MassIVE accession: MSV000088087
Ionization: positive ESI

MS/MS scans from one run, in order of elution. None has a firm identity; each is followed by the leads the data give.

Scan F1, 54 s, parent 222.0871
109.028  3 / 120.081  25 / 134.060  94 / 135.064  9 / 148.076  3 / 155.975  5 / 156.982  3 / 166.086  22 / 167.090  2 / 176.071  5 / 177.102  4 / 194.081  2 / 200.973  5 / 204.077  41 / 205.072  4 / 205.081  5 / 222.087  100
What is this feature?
Ion formula probably C10H12N3O3+.
Peak assignments: 120.081: C8H10N+ (C2H2N2O3 lost); 134.060: C8H8NO+ (C2H4N2O2 lost); 166.086: C9H12NO2+ (CN2O lost); 204.077: C10H10N3O2+ (H2O lost); 222.087: precursor

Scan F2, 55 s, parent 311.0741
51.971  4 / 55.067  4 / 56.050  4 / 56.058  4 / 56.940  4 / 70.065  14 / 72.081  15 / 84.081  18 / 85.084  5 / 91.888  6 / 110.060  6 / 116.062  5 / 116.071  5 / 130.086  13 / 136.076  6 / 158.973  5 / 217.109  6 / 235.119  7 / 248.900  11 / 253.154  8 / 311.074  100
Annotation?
Fragments with one fitting formula: 136.076 C8H10NO+, 130.086 C6H12NO2+, 116.071 C5H10NO2+, 110.060 C6H8NO+, 84.081 C5H10N+, 72.081 C4H10N+, 70.065 C4H8N+, 56.050 C3H6N+. Possible markers: 136.076 (tyrosine immonium), 84.081 (lysine or pipecolate immonium), 70.065 (proline immonium).

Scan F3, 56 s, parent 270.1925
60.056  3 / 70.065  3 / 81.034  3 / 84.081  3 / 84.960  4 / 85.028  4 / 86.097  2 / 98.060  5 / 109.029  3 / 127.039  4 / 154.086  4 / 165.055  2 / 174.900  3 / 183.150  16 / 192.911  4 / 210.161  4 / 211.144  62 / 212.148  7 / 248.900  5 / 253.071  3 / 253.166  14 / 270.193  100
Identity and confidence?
Tentatively cyclo(L-Leu-Arg), CC(C)CC1NC(=O)C(CCCNC(=N)N)NC1=O or a related isomer (C12H23N5O2, [M+H]+). Likely class: Carboxylic acids and derivatives.
Candidates for C12H23N5O2 [M+H]+, with the chance of each: cyclo(L-Leu-Arg), CC(C)CC1NC(=O)C(CCCNC(=N)N)NC1=O 0.36; CCC(C)C1NC(=O)C(CCCNC(=N)N)NC1=O (in silico) 0.08; none of these 0.56
Peak assignments: 70.065: C4H8N+; 81.034: C5H5O+ (C7H19N5O lost); 84.081: C5H10N+ (C7H14N4O2 lost); 85.028: C4H5O2+ (C8H19N5 lost); 98.060: C5H8NO+ (C7H16N4O lost); 109.029: C6H5O2+ (C6H19N5 lost); 154.086: C8H12NO2+ (C4H12N4 lost); 183.150: C10H19N2O+ (C2H5N3O lost); 210.161: C11H20N3O+ (CH4N2O lost); 211.144: C11H19N2O2+ (CH5N3 lost); 253.166: C12H21N4O2+ (NH3 lost); 270.193: precursor

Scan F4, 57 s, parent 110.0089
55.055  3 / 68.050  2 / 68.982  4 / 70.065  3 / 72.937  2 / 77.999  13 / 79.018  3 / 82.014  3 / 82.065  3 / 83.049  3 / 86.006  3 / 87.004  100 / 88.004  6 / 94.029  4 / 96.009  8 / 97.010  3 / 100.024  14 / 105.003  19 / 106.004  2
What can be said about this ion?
Probably not a sample metabolite as such: magnesium adduct ion, MgC3H4NO2+.

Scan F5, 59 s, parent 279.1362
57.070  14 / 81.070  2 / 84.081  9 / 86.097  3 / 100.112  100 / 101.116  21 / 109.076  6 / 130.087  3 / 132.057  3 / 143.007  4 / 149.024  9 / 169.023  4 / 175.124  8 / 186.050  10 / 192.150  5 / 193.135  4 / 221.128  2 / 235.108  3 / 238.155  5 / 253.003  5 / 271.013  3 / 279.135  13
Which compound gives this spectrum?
Fragments with one fitting formula: 109.076 C6H9N2+, 100.112 C6H14N+, 84.081 C5H10N+, 57.070 C4H9+.

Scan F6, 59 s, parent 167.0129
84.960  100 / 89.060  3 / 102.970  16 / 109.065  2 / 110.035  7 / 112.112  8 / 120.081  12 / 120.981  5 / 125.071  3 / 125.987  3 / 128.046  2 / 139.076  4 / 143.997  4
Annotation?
Probably not a sample metabolite as such: calcium adduct ion, CaC5H7N2O2+.

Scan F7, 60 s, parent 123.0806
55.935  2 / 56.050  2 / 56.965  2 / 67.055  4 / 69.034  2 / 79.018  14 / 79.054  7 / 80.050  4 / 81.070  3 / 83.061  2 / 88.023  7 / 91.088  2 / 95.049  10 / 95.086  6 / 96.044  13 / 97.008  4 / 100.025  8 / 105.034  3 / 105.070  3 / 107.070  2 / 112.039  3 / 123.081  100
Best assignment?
Ion C8H11O+, likely [M+H]+ of C8H10O; structure open.

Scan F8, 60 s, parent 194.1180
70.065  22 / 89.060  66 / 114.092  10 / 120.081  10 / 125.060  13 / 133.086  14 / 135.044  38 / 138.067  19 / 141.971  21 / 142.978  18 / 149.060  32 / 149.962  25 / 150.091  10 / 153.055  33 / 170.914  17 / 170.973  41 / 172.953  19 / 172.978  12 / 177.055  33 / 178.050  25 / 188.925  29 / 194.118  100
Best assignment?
The ion is C11H16NO2+. This scan alone may not settle the call.
